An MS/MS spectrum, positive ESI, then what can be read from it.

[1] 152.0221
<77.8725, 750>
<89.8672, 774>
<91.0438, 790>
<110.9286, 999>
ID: Likely inorganic or metal-containing ion. Observed at 0.2 min.

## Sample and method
Sample origin: Homo sapiens
Instrument: Thermo Scientific Q Exactive Orbitrap
Clinical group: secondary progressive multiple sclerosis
Method: lipidomics positive mode
Time: run-in end (before transplantation)
Material: cerebrospinal fluid
Treatment: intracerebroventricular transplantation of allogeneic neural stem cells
Run details: time group: REND
Title: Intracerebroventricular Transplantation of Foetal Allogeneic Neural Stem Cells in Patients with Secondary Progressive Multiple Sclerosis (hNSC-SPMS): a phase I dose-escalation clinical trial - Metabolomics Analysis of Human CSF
